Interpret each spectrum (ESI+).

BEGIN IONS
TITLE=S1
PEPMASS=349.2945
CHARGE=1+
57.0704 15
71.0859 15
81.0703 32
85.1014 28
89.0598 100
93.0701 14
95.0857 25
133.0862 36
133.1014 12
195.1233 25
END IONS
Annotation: [M+H]+ of C19H40O5; a weak lead is 2-[2-[2-(2-undecoxyethoxy)ethoxy]ethoxy]ethanol, CCCCCCCCCCCOCCOCCOCCOCCO or something close to it. Class: Organooxygen compounds. Confidence 0.50. tR 4.7 min.
Peak assignments: 195.1233 C8H19O5+ (loss of C11H22) | 133.1014 C10H13+ | 95.0857 C7H11+ | 93.0701 C7H9+ | 85.1014 C6H13+ | 81.0703 C6H9+ | 71.0859 C5H11+ | 57.0704 C4H9+
Candidates for C19H40O5 [M+H]+, with the chance of each: 2-[2-[2-(2-undecoxyethoxy)ethoxy]ethoxy]ethanol, CCCCCCCCCCCOCCOCCOCCOCCO: 50% | 2-[2-[2-[2-(3-methyldecoxy)ethoxy]ethoxy]ethoxy]ethanol, CCCCCCCC(C)CCOCCOCCOCCOCCO: 5% | something else: 45%

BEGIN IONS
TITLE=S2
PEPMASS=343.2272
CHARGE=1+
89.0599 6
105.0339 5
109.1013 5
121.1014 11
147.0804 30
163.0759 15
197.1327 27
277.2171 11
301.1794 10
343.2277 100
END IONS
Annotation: Likely formula C22H30O3 ([M+H]+, ion C22H31O3+). Confidence 0.73. tR 4.8 min.
Peak assignments: 343.2277 C22H31O3+ precursor | 301.1794 C19H25O3+ (loss of C3H6) | 277.2171 C18H29O2+ (loss of C4H2O) | 197.1327 C15H17+ (loss of C7H14O3) | 163.0759 C10H11O2+ (loss of C12H20O) | 147.0804 C10H11O+ (loss of C12H20O2) | 121.1014 C9H13+ | 109.1013 C8H13+ | 105.0339 C7H5O+
Candidates for C22H30O3 [M+H]+, with the chance of each: COC(=O)CC1(C)CCCC2(C)c3ccc(C(C)C)cc3C(=O)CC12: 8% | COC(=O)C1CCC(C)(C)C2CC(=O)c3cc(C(C)C)ccc3C12C: 7% | COC(=O)C1(C)CCCC2(C)c3cc(C=O)c(C(C)C)cc3CCC12: 7% | CC(=O)c1cc2c(cc1C(C)C)C1(C)CCCC(C)(C(=O)O)C1CC2: 3% | something else: 75%

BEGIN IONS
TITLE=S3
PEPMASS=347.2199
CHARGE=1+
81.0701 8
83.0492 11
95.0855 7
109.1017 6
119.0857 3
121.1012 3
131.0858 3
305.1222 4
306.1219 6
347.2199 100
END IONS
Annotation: Low-mass fragments fit 131.0858 C10H11+, 121.1012 C9H13+, 119.0857 C9H11+, 109.1017 C8H13+, 95.0855 C7H11+, 83.0492 C5H7O+, 81.0701 C6H9+. No confident formula. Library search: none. tR 4.7 min.

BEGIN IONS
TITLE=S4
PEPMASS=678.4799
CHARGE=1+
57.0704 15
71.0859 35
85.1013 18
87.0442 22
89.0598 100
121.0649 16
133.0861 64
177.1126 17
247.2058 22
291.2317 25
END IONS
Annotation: [M+NH4]+ of C35H64O11; a weak lead is CCCCCCCCCc1ccc(OCCOCCOCCOCCOCCOCCOCCOCCOCCOCCO)cc1 or something close to it. Class: Phenol ethers. Confidence 0.52. tR 4.7 min.
Peak assignments: 291.2317 C19H31O2+ | 247.2058 C17H27O+ | 177.1126 C8H17O4+ | 133.0861 C6H13O3+ | 121.0649 C8H9O+ | 89.0598 C4H9O2+ | 87.0442 C4H7O2+ | 85.1013 C6H13+ | 71.0859 C5H11+ | 57.0704 C4H9+
Candidates for C35H64O11 [M+NH4]+, with the chance of each: CCCCCCCCCc1ccc(OCCOCCOCCOCCOCCOCCOCCOCCOCCOCCO)cc1: 18% | CCCCCCC(C)(C)c1ccc(OCCOCCOCCOCCOCCOCCOCCOCCOCCOCCO)cc1: 14% | CC(C)CC(C)CC(C)c1ccc(OCCOCCOCCOCCOCCOCCOCCOCCOCCOCCO)cc1: 6% | something else: 62%

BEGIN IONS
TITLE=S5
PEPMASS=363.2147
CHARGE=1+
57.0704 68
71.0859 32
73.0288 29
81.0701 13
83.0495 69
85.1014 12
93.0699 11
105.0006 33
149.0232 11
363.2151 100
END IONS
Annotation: Tentative composition C19H32NaO5+. Another ion of the same compound would help confirm this. Confidence 0.89. tR 4.7 min.
Peak assignments: 363.2151 C19H32NaO5+ precursor | 149.0232 C8H5O3+ | 93.0699 C7H9+ | 85.1014 C6H13+ | 83.0495 C5H7O+ | 81.0701 C6H9+ | 73.0288 C3H5O2+ | 71.0859 C5H11+ | 57.0704 C4H9+

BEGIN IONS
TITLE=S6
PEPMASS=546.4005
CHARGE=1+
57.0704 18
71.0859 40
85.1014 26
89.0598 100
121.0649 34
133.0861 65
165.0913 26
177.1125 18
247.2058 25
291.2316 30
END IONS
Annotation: [M+NH4]+ of C29H52O8; a weak lead is CCCCCCCCCc1ccc(OCCOCCOCCOCCOCCOCCOCCO)cc1 or something close to it. Class: Benzene and substituted derivatives. Confidence 0.52. tR 4.8 min.
Peak assignments: 291.2316 C19H31O2+ | 247.2058 C17H27O+ | 165.0913 C10H13O2+ | 121.0649 C8H9O+ | 85.1014 C6H13+ | 71.0859 C5H11+ | 57.0704 C4H9+
Candidates for C29H52O8 [M+NH4]+, with the chance of each: CCCCCCCCCc1ccc(OCCOCCOCCOCCOCCOCCOCCO)cc1: 22% | CCCCCCC(C)(C)c1ccc(OCCOCCOCCOCCOCCOCCOCCO)cc1: 18% | something else: 60%

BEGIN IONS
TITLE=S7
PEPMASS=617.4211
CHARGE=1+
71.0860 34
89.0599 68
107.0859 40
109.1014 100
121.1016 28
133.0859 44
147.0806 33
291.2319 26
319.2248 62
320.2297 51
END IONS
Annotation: Likely formula C40H56O5 ([M+H]+, ion C40H57O5+). Class: Prenol lipids. A better scan would help confirm this. Confidence 0.88. tR 4.7 min.
Peak assignments: 291.2319 C19H31O2+ | 147.0806 C10H11O+ | 121.1016 C9H13+ | 109.1014 C8H13+ | 107.0859 C8H11+ | 71.0860 C5H11+
Candidates for C40H56O5 [M+H]+, with the chance of each: Fucoxanthinol, CC(C=C=C1C(C)(C)CC(O)CC1(C)O)=CC=CC(C)=CC=CC=C(C)C=CC=C(C)C(=O)CC12OC1(C)CC(O)CC2(C)C: 36% | Allenicmytiloxanthin, CC(C=C=C1C(C)(C)CC(O)CC1(C)O)=CC=CC(C)=CC=CC=C(C)C=CC=C(C)C(O)=CC(=O)C1(C)CC(O)CC1(C)C: 4% | CC(C=CC=C(C)C=CC12OC1(C)CC(O)CC2(C)C)=CC=CC=C(C)C=CC=C(C=C=C1C(C)(C)CC(O)CC1(C)O)CO: 4% | something else: 56%

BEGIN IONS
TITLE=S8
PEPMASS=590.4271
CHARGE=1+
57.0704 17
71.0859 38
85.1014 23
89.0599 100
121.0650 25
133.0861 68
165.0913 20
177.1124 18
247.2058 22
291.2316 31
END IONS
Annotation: [M+NH4]+ of C31H56O9; a weak lead is CCCCCCCCCc1ccc(OCCOCCOCCOCCOCCOCCOCCOCCO)cc1 or something close to it. Class: Phenol ethers. Confidence 0.52. tR 4.8 min.
Peak assignments: 291.2316 C19H31O2+ | 247.2058 C17H27O+ | 165.0913 C10H13O2+ | 121.0650 C8H9O+ | 85.1014 C6H13+ | 71.0859 C5H11+ | 57.0704 C4H9+
Candidates for C31H56O9 [M+NH4]+, with the chance of each: CCCCCCCCCc1ccc(OCCOCCOCCOCCOCCOCCOCCOCCO)cc1: 30% | CCCCCCC(C)(C)c1ccc(OCCOCCOCCOCCOCCOCCOCCOCCO)cc1: 20% | something else: 50%

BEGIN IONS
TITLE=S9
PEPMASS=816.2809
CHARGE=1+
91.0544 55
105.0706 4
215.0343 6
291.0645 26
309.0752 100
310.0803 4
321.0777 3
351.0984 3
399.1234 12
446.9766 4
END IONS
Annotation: Tentative composition C50H42NO10+. Confidence 0.67. tR 4.7 min.
Peak assignments: 399.1234 C25H19O5+ | 309.0752 C18H13O5+ | 291.0645 C18H11O4+ | 215.0343 C12H7O4+ | 91.0544 C7H7+
Candidates for C50H38O10 [M+NH4]+, with the chance of each: O=C(Cc1ccccc1)Oc1c(OC(=O)Cc2ccccc2)c(-c2ccc(O)cc2)c(OC(=O)Cc2ccccc2)c(OC(=O)Cc2ccccc2)c1-c1ccc(O)cc1: 45% | something else: 55%

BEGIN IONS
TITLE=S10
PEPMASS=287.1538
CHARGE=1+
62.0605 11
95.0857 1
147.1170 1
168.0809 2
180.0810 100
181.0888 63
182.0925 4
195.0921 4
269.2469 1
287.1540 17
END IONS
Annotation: Likely formula C20H18N2 ([M+H]+, ion C20H19N2+). Confidence 0.72. tR 4.7 min.
Peak assignments: 287.1540 C20H19N2+ precursor | 181.0888 C13H11N+• | 180.0810 C13H10N+ (loss of C7H9N)

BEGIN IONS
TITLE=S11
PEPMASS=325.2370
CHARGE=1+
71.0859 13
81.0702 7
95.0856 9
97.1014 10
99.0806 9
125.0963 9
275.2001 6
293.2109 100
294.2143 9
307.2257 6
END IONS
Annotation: Tentatively the lipid FA 18:3;O2 methyl ester (C19H32O4, [M+H]+). Confidence 0.66. tR 4.7 min.
Peak assignments: 307.2257 C19H31O3+ (loss of H2O) | 293.2109 C18H29O3+ (loss of CH4O) | 275.2001 C18H27O2+ (loss of CH6O2) | 125.0963 C8H13O+ | 99.0806 C6H11O+ | 97.1014 C7H13+ | 95.0856 C7H11+ | 81.0702 C6H9+ | 71.0859 C5H11+

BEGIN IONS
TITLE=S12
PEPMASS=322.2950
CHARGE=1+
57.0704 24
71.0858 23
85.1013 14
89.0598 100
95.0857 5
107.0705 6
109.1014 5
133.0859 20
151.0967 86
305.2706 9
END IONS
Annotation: Likely 2-[2-(2-undecoxyethoxy)ethoxy]ethanol, CCCCCCCCCCCOCCOCCOCCO or a close isomer (C17H36O4, [M+NH4]+). Class: Organooxygen compounds. Confidence 0.72. tR 4.7 min.
Peak assignments: 151.0967 C6H15O4+ (loss of C11H25N) | 109.1014 C8H13+ | 107.0705 C4H11O3+ | 95.0857 C7H11+ | 85.1013 C6H13+ | 71.0858 C5H11+ | 57.0704 C4H9+
Candidates for C17H36O4 [M+NH4]+, with the chance of each: 2-[2-(2-undecoxyethoxy)ethoxy]ethanol, CCCCCCCCCCCOCCOCCOCCO: 72% | something else: 28%

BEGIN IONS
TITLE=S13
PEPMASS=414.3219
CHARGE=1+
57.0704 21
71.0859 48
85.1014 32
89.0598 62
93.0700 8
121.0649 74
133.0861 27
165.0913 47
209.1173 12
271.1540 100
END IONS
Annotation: [M+NH4]+ of C23H40O5; a weak lead is nonoxynol 4, CCCCCCCCCc1ccc(OCCOCCOCCOCCO)cc1 or something close to it. Confidence 0.51. tR 4.8 min.
Peak assignments: 271.1540 C14H23O5+ (loss of C9H21N) | 209.1173 C12H17O3+ | 165.0913 C10H13O2+ | 121.0649 C8H9O+ | 93.0700 C7H9+ | 85.1014 C6H13+ | 71.0859 C5H11+ | 57.0704 C4H9+
Candidates for C23H40O5 [M+NH4]+, with the chance of each: CCCCCCC(C)(C)c1ccc(OCCOCCOCCOCCO)cc1: 30% | nonoxynol 4, CCCCCCCCCc1ccc(OCCOCCOCCOCCO)cc1: 19% | something else: 51%

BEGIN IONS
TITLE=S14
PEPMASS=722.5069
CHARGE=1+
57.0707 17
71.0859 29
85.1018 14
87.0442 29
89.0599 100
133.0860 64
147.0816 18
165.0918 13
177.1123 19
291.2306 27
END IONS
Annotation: [M+NH4]+ of C37H68O12; a weak lead is CCCCCCCCCc1ccc(OCCOCCOCCOCCOCCOCCOCCOCCOCCOCCOCCO)cc1 or something close to it. Class: Phenol ethers. Confidence 0.52. tR 4.7 min.
Peak assignments: 177.1123 C8H17O4+ | 165.0918 C10H13O2+ | 147.0816 C10H11O+ | 133.0860 C6H13O3+ | 89.0599 C4H9O2+ | 87.0442 C4H7O2+ | 85.1018 C6H13+ | 71.0859 C5H11+ | 57.0707 C4H9+
Candidates for C37H68O12 [M+NH4]+, with the chance of each: CCCCCCCCCc1ccc(OCCOCCOCCOCCOCCOCCOCCOCCOCCOCCOCCO)cc1: 37% | CCCCCCC(C)(C)c1ccc(OCCOCCOCCOCCOCCOCCOCCOCCOCCOCCOCCO)cc1: 11% | CCC(C)CCC(CC)c1ccc(OCCOCCOCCOCCOCCOCCOCCOCCOCCOCCOCCO)cc1: 6% | something else: 46%

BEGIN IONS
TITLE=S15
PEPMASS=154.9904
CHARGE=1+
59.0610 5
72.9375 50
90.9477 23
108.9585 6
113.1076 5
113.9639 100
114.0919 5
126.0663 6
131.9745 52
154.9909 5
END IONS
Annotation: Reads as inorganic or metal-containing ion. Confidence 0.80. tR 4.8 min.

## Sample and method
Source given for the study: environmental samples
Instrument: Q Exactive
Preparation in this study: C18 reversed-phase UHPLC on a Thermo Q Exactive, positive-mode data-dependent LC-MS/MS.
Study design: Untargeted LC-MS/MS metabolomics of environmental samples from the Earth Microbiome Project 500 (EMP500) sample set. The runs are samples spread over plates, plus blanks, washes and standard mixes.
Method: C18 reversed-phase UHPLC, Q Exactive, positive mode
Study: EMP 500 Metabolomics
Tags: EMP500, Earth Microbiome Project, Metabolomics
